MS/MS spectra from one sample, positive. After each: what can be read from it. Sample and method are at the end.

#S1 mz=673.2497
181.0490 (100) [C9H9O4+] | 313.0921 (23) [C14H17O8+] |
343.1018 (18) [C15H19O9+] | 331.1547 (16) [C19H23O5+] |
182.0511 (10) | 199.0621 (10) |
344.1070 (7) | 151.0351 (7) |
345.1682 (6) [C20H25O5+] | 332.1561 (5) |
209.0822 (4) | 312.1331 (3) |
221.1241 (3) | 200.0591 (3) |
327.1637 (3) | 343.1531 (3) |
326.0998 (3) | 317.1530 (3) |
219.0637 (3) | 137.0594 (3) |
422.1774 (3) | 152.0801 (3) |
185.0768 (3) | 321.1672 (3) |
359.1546 (2) | 421.1704 (2) |
325.1011 (2) | 123.0807 (2) |
170.1025 (2) | 399.1947 (2) |
155.0703 (2) | 308.1383 (2) |
429.1235 (2) | 217.1091 (2) |
303.1198 (2) | 98.0245 (2)
Assignment: Ion formula probably C34H41O14+. Class: Tannins. Confidence 0.88. Retention 210 s.

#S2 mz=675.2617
313.0952 (100) | 151.0389 (77) [C8H7O3+] |
181.0501 (53) [C9H9O4+] | 327.1598 (24) [C20H23O4+] |
314.0938 (20) | 345.1752 (20) [C13H29O10+] |
163.0776 (14) | 169.0465 (13) |
152.0420 (13) | 137.0632 (11) |
253.0702 (9) [C12H13O6+] | 195.1033 (8) |
343.0960 (8) [C22H15O4+] | 315.0929 (8) [C10H19O11+] |
177.0941 (8) | 365.1940 (8) [C20H29O6+] |
175.0757 (7) [C11H11O2+] | 359.1074 (7) [C26H15O2+] |
295.0806 (7) [C14H15O7+] | 363.1763 (7) [C27H23O+] |
210.0845 (7) | 151.0755 (6) [C9H11O2+] |
350.2105 (6) | 415.1585 (6) [C19H27O10+] |
179.1067 (6) [C11H15O2+] | 221.1152 (6) [C13H17O3+] |
291.1628 (6) | 109.0281 (6) [C6H5O2+] |
459.1515 (5) [C20H27O12+] | 216.1114 (5) |
107.0860 (5) [C8H11+] | 329.0934 (5) [C25H13O+] |
335.1812 (5) [C26H23+] | 255.1423 (5) [C10H23O7+] |
637.3616 (5) | 167.1017 (5)
Assignment: The ion is C34H43O14+. Class: Lignan glycosides. Confidence 0.99. Retention 211 s.

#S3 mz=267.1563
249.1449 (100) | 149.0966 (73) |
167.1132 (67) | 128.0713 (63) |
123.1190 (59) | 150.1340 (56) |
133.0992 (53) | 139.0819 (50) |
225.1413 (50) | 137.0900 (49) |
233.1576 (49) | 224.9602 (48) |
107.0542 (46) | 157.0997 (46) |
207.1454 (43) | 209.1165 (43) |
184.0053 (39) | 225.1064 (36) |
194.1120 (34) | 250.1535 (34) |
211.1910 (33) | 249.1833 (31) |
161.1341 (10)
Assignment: The ion is C15H23O4+. This scan alone may not settle the call. Retention 213 s.

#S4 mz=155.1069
155.1071 (100) [C9H15O2+ (precursor)] | 109.1015 (36) [C8H13+] |
137.0957 (28) [C9H13O+] | 95.0865 (28) [C7H11+] |
119.0906 (9) | 93.0706 (8) [C7H9+] |
101.0615 (6) | 91.0552 (5) [C7H7+] |
113.0996 (5) | 95.0473 (5) |
139.0722 (5) | 99.0496 (4) |
99.0778 (4) | 138.1004 (4) |
140.0356 (4) | 113.0546 (2)
Assignment: Likely formula C9H14O2 ([M+H]+, ion C9H15O2+). Class: Lactones. This scan alone may not settle the call. Confidence 0.92. Retention 214 s.
Ranked candidates for C9H14O2 [M+H]+: 0.30 Octahydrocoumarin, trans-(-)-, O=C1CCC2CCCCC2O1; 0.16 5-pent-1-enyloxolan-2-one, CCCC=CC1CCC(=O)O1; 0.04 5-(3-methylbut-1-enyl)oxolan-2-one, CC(C)C=CC1CCC(=O)O1; 0.03 5-(2,2-dimethylcyclopropyl)oxolan-2-one, CC1(C)CC1C1CCC(=O)O1; 0.47 not listed

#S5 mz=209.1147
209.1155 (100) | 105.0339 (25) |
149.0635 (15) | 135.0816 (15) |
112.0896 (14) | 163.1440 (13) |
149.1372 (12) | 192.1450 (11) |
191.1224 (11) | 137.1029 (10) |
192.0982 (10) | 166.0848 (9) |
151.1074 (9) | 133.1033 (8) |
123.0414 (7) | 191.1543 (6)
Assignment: Ion formula probably C10H18NaO3+. This scan alone may not settle the call. Retention 214 s.

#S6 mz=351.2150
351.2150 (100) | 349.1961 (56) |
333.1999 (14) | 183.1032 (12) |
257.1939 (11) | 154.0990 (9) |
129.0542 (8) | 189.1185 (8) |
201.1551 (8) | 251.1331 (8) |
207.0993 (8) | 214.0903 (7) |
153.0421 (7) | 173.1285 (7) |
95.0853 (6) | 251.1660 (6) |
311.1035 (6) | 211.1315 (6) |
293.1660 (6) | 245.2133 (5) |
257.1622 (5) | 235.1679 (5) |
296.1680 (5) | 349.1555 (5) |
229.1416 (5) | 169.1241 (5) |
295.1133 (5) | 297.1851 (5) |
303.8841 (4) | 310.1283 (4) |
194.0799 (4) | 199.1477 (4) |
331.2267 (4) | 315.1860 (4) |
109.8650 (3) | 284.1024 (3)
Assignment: The ion is C20H31O5+. This scan alone may not settle the call. Retention 216 s.

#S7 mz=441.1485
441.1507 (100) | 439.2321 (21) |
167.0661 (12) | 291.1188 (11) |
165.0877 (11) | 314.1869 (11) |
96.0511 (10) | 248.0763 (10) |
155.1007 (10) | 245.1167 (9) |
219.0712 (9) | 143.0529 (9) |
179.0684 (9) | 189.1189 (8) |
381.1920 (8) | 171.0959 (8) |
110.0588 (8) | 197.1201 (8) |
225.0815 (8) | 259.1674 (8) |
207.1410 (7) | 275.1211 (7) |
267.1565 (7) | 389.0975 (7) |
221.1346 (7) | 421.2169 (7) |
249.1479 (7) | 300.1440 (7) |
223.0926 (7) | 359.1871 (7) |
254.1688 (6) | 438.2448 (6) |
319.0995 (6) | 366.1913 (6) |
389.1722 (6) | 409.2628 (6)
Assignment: Ion formula probably C22H26NaO8+. This scan alone may not settle the call. Retention 219 s.

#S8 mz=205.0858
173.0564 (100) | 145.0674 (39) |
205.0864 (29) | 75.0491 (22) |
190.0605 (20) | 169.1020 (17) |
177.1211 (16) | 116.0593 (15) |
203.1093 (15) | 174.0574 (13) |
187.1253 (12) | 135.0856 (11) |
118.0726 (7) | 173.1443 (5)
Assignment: Likely formula C12H12O3 ([M+H]+, ion C12H13O3+). Some main peaks are unassigned, so the spectrum may be mixed. Retention 219 s.

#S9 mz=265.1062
205.0848 (100) [C12H13O3+] | 173.0590 (43) [C11H9O2+] |
235.0989 (42) | 265.1058 (32) [C14H17O5+ (precursor)] |
190.0616 (29) | 223.0924 (22) |
217.0845 (20) [C13H13O3+] | 98.1074 (13) |
203.1800 (13) | 113.0263 (11) |
206.0889 (11) | 245.1326 (8) |
161.0579 (8) | 95.0490 (8) [C6H7O+] |
167.1048 (8) | 118.0708 (7) |
170.1114 (7) | 207.1719 (7) |
145.0663 (7) | 164.1126 (6) |
97.1018 (6) [C7H13+] | 209.1198 (6) |
191.0682 (6) | 200.1331 (6) |
204.9366 (6) | 239.0832 (6) |
207.1308 (6) | 99.0447 (6) [C5H7O2+] |
156.0606 (6) | 248.0967 (5) |
185.1300 (5) | 218.0827 (5) |
203.0740 (4) | 192.0604 (4) |
249.1408 (4)
Assignment: The ion is C14H17O5+. This scan alone may not settle the call. Confidence 0.97. Retention 220 s.
Ranked candidates for C14H16O5 [M+H]+: 0.12 COC(=O)C1=C(O)CCc2c1ccc(OC)c2OC; 0.03 2-(3,4-dimethoxyphenyl)-4-methoxy-2,3-dihydropyran-6-one, COC1=CC(=O)OC(c2ccc(OC)c(OC)c2)C1; 0.85 not listed

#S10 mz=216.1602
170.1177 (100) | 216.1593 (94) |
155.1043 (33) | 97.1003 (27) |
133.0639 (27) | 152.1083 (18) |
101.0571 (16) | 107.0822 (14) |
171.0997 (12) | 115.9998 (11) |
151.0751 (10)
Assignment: Likely formula C11H21NO3 ([M+H]+, ion C11H22NO3+). Retention 220 s.

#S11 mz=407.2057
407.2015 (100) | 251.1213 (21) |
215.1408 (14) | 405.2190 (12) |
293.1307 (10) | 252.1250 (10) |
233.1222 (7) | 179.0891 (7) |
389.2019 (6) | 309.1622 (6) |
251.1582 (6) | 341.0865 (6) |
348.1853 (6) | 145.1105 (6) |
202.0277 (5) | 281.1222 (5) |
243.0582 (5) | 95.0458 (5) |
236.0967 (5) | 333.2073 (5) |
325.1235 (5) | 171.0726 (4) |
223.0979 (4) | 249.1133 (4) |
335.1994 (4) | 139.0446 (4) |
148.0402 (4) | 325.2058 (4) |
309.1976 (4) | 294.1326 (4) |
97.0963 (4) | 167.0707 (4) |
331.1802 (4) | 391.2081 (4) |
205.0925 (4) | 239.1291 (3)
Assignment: Precursor loses C2H2O3 to 333.2073. Formula: undetermined. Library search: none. Retention 220 s.

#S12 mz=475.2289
249.1093 (100) [C12H18NaO4+] | 250.1118 (14) |
249.1473 (11) | 125.0589 (9) [C7H9O2+] |
177.1272 (8) [C12H17O+] | 453.2656 (8) |
127.0750 (8) [C7H11O2+] | 104.0692 (7) |
205.1219 (7) [C13H17O2+] | 472.2314 (7) |
458.2534 (6) | 181.0496 (6) [C9H9O4+] |
197.0816 (6) [C10H13O4+] | 107.0793 (6) |
222.0621 (6) | 196.0896 (6) |
109.0689 (6) | 125.0922 (6) [C6H14NaO+] |
344.2017 (6) | 207.1141 (6) |
373.1128 (6) | 121.1016 (5) [C9H13+] |
190.1016 (5) | 456.2817 (5) |
278.2193 (5) | 159.0870 (5) |
301.1016 (5) | 314.1721 (5) |
349.1322 (5) | 417.1423 (5) |
225.1458 (5) [C11H22NaO3+] | 317.1736 (5) |
401.3049 (5) | 441.2122 (5) |
441.2864 (5) | 459.2121 (5)
Assignment: Ion formula probably C24H36NaO8+. Confidence 0.60. Retention 222 s.

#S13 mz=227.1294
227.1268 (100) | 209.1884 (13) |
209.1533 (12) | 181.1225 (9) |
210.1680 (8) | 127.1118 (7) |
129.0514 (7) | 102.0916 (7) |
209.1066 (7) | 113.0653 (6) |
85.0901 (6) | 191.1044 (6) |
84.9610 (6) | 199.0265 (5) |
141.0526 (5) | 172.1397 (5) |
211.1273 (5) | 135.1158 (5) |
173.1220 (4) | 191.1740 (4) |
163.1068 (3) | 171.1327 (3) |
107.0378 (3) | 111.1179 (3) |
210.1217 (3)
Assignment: The ion is C12H19O4+. This scan alone may not settle the call. Retention 223 s.

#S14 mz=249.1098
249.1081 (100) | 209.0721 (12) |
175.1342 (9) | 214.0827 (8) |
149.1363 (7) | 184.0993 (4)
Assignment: Ion formula probably C12H18NaO4+. This scan alone may not settle the call. Retention 223 s.

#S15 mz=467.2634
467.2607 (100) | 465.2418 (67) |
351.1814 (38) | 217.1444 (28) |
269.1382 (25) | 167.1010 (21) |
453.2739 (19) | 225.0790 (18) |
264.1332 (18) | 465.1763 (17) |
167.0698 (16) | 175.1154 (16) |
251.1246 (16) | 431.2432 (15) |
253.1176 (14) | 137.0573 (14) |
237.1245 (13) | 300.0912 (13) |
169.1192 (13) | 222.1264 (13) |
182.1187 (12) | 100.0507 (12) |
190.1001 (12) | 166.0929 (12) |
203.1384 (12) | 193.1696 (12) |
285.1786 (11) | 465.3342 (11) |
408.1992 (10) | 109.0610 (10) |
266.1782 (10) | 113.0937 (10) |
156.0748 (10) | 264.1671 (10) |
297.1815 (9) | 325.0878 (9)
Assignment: Precursor loses 2 H2O to 431.2432. Formula: undetermined. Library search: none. Retention 223 s.

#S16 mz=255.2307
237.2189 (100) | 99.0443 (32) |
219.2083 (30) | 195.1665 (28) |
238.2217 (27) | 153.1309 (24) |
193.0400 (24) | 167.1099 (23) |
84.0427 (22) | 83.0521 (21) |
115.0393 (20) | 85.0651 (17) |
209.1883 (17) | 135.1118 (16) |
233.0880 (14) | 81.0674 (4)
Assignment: Likely formula C16H30O2 ([M+H]+, ion C16H31O2+). Retention 224 s.

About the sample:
Sample origin: Homo sapiens
Instrument: maXis
Preparation in this study: Skin swabs from face locations; LC-MS/MS on a maXis QTOF instrument.
Study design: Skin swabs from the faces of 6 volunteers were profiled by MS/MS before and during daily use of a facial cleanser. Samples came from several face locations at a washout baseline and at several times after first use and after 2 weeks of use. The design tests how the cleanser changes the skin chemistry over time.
This injection: time: day 1, 24 hours after first use; material: facial skin swab; treatment: Colgate facial cleanser
Data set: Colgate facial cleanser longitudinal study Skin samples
